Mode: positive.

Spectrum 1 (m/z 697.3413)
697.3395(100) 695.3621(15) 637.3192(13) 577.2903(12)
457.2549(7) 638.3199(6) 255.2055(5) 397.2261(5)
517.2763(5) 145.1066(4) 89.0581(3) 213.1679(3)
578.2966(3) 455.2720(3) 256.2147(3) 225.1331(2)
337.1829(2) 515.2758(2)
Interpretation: Best ion formula, uncertain: C33H54NaO14+. This scan alone may not settle the call. Observed at 6.1 min.

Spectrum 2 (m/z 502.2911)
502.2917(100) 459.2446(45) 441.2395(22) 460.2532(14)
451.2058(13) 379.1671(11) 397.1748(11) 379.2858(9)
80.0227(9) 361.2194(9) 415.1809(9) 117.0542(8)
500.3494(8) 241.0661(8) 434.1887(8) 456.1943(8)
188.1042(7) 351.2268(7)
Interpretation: Tentatively the lipid LPE 18:1 (C23H46NO7P, [M+Na]+). Observed at 6.0 min.

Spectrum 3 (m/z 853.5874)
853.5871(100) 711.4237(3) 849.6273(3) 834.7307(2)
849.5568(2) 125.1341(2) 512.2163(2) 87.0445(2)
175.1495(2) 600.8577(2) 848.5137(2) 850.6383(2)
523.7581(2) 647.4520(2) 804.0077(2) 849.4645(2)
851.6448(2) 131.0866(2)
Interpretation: Best ion formula, uncertain: C42H86NaO15+. This ion alone may not settle the call. Observed at 6.1 min.

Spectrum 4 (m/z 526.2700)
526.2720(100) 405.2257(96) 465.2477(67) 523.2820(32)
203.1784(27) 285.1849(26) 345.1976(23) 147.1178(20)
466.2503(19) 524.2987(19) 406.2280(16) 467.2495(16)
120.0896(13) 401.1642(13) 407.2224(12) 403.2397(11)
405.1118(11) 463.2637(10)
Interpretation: Formula: undetermined. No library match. Observed at 5.9 min.

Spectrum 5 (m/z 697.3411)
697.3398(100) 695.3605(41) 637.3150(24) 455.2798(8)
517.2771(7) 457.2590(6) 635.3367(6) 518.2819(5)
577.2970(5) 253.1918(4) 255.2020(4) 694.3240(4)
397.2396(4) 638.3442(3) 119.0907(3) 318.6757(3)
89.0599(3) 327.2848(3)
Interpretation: Best ion formula, uncertain: C33H54NaO14+. This scan alone may not settle the call. Observed at 6.1 min.

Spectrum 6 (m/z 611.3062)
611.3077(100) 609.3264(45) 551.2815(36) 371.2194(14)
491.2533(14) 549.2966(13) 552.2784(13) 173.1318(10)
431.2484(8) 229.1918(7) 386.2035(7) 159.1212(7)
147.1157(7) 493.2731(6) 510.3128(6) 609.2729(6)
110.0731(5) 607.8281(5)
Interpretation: Low-mass fragments fit 173.1318 C13H17+, 147.1157 C11H15+. Formula: undetermined. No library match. Observed at 6.0 min.

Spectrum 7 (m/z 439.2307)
439.2293(100) [precursor] 379.2081(17) [C19H32NaO6+] 437.2437(6) 319.1830(5)
177.1619(4) 259.1703(4) 380.2118(3) 177.1162(3)
135.1156(2) [C10H15+] 149.1327(2) [C11H17+] 185.1815(2) 379.1700(2) [C18H28NaO7+]
377.2263(2) 435.1173(2) 89.0594(2) [C4H9O2+] 170.9675(2)
371.1647(2) [C16H28NaO8+] 201.1661(2)
Interpretation: Best ion formula, uncertain: C21H36NaO8+. Observed at 5.8 min.

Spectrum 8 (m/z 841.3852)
841.3815(100) [precursor] 781.3624(28) 481.2600(17) [C20H42NaO11+] 839.4028(16)
502.2909(16) 541.2816(16) 279.2119(15) [C21H27+] 503.2929(14)
721.3466(14) 601.3052(10) 479.2777(9) [C28H40NaO5+] 539.3125(9)
459.2769(8) [C20H43O11+] 459.2540(7) 148.1162(7) 216.1436(6)
280.2149(6) 305.2468(6) [C20H33O2+]
Interpretation: Best ion formula, uncertain: C39H62NaO18+. This ion alone may not settle the call. Observed at 6.0 min.

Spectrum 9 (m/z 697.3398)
697.3361(100) [precursor] 695.3597(12) 577.2965(10) 637.3152(10) [C31H50NaO12+]
457.2635(8) [C20H41O11+] 638.3173(6) 517.2757(6) [C27H42NaO8+] 575.3159(5) [C30H48NaO9+]
635.3380(5) [C32H52NaO11+] 255.2078(5) 133.0874(4) 173.1343(4)
578.2883(4) 159.1165(3) [C12H15+] 385.1917(3) 639.3348(3)
695.4383(3) 440.2056(2) [C22H32O9+•]
Interpretation: Best ion formula, uncertain: C33H54NaO14+. Observed at 6.1 min.

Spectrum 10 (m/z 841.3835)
841.3865(100) [precursor] 839.4068(23) 781.3600(17) [C37H58NaO16+] 721.3509(7)
782.3707(6) 339.2303(6) 280.2168(5) 358.2482(5)
385.1778(5) 157.0978(5) 249.7581(4) 279.2034(4)
133.0769(4) 459.2528(4) 502.2978(4) 541.2802(4) [C22H46NaO13+]
181.1083(4) 837.3815(4)
Interpretation: Best ion formula, uncertain: C39H62NaO18+. This ion alone may not settle the call. Observed at 6.1 min.

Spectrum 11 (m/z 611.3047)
611.3033(100) [precursor] 551.2836(30) 609.3299(18) 431.2375(15) [C23H36NaO6+]
491.2645(13) [C27H39O8+] 552.2841(10) 371.2224(9) 229.1975(7)
549.3015(5) [C28H46NaO9+] 173.1319(5) [C13H17+] 492.2629(4) 133.0976(4)
493.2658(4) [C23H41O11+] 200.1550(4) [C15H20+•] 429.2654(3) [C26H37O5+] 290.2132(3)
161.1253(3) 131.0872(3)
Interpretation: Best ion formula, uncertain: C29H48NaO12+. Observed at 6.0 min.

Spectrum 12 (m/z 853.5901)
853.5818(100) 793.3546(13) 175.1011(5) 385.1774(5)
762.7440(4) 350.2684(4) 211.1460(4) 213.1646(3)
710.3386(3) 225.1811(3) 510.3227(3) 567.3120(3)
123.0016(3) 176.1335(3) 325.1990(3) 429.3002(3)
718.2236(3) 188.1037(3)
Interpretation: Best ion formula, uncertain: C42H86NaO15+. This ion alone may not settle the call. Observed at 6.1 min.

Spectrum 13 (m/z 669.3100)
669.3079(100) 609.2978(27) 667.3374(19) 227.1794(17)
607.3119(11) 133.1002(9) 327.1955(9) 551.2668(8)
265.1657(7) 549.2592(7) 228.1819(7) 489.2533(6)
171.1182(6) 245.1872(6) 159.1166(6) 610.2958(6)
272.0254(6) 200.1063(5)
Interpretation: Best ion formula, uncertain: C31H50NaO14+. This scan alone may not settle the call. Observed at 5.8 min.

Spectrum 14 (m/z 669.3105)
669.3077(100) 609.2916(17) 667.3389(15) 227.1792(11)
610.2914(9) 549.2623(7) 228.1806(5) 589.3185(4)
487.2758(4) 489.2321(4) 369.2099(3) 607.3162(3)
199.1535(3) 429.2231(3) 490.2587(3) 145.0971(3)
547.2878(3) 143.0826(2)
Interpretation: Best ion formula, uncertain: C31H50NaO14+. This scan alone may not settle the call. Observed at 5.8 min.

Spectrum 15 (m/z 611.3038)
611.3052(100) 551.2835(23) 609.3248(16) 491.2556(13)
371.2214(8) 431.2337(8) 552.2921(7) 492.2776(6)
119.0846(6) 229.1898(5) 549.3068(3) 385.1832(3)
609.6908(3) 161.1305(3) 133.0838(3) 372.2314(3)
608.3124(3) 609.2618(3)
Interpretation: Best ion formula, uncertain: C29H48NaO12+. This scan alone may not settle the call. Observed at 6.0 min.

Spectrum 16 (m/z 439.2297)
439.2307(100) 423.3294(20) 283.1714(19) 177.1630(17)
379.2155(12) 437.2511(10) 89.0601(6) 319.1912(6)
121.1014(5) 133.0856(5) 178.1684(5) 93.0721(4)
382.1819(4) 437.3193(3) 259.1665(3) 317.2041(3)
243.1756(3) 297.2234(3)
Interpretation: Best ion formula, uncertain: C21H36NaO8+. This scan alone may not settle the call. Observed at 6.0 min.

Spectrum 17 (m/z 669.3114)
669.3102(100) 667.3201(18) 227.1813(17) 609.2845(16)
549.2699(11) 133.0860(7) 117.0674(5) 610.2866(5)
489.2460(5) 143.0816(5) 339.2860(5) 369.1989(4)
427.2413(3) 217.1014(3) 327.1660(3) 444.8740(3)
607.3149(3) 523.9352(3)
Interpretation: Best ion formula, uncertain: C31H50NaO14+. This scan alone may not settle the call. Observed at 5.8 min.

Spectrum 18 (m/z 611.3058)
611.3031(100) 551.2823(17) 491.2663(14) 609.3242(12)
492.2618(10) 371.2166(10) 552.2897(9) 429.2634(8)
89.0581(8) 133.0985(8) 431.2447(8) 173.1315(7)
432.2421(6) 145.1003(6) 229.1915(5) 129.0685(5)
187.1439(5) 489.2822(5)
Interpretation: Best ion formula, uncertain: C29H48NaO12+. This scan alone may not settle the call. Observed at 6.0 min.

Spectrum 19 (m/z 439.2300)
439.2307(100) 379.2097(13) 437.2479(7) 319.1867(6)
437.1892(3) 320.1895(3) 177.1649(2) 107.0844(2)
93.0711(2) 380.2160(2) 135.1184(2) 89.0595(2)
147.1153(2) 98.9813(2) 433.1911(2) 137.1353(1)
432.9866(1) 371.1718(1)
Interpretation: Best ion formula, uncertain: C21H36NaO8+. Observed at 5.8 min.

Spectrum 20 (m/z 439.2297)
439.2307(100) [precursor] 379.2088(19) [C19H32NaO6+] 177.1642(9) [C13H21+] 437.2489(7)
319.1876(7) [C17H28NaO4+] 437.1944(5) 377.2292(3) [C20H34NaO5+] 317.2082(2) [C18H30NaO3+]
149.1346(2) 260.1724(2) 121.1017(2) [C9H13+] 321.1906(2)
436.9454(2) 423.3255(2) 320.1886(2) 411.2449(1)
381.1790(1) 429.3426(1)
Interpretation: Best ion formula, uncertain: C21H36NaO8+. Observed at 5.8 min.

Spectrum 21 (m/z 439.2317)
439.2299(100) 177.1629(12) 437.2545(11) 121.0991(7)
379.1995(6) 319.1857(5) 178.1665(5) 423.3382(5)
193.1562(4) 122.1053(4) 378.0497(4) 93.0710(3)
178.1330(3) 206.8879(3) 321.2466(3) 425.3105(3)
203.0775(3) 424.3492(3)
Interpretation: Best ion formula, uncertain: C21H36NaO8+. This scan alone may not settle the call. Observed at 6.0 min.

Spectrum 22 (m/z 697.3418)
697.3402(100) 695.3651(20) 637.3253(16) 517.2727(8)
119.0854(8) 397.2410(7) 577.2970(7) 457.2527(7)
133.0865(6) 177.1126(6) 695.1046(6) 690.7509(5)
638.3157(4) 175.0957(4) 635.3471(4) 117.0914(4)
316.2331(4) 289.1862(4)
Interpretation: Best ion formula, uncertain: C33H54NaO14+. This scan alone may not settle the call. Observed at 6.1 min.

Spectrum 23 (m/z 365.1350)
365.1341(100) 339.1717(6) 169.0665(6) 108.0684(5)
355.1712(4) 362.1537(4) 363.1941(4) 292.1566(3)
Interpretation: Best ion formula, uncertain: C20H22NaO5+. This scan alone may not settle the call. Observed at 6.1 min.

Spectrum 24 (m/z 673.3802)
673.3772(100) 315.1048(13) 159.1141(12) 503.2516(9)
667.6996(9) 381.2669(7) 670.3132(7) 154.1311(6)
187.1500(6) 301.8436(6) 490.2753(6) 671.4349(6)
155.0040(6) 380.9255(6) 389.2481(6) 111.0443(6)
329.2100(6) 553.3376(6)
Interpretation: Best ion formula, uncertain: C32H58NaO13+. This scan alone may not settle the call. Observed at 6.0 min.

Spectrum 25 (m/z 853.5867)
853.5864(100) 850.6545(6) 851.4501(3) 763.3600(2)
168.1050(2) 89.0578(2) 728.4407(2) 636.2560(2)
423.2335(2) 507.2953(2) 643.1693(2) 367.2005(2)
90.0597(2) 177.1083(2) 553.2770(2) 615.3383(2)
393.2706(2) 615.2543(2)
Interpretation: Best ion formula, uncertain: C42H86NaO15+. This ion alone may not settle the call. Observed at 6.1 min.

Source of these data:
Species: Homo sapiens
Mass spectrometer: maXis impact HD
Extract: 90% ethanol-water
Material: stool (fecal swab)
Method: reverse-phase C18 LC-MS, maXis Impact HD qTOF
Project: American Gut Phase 1 - Metabolomics
Accession: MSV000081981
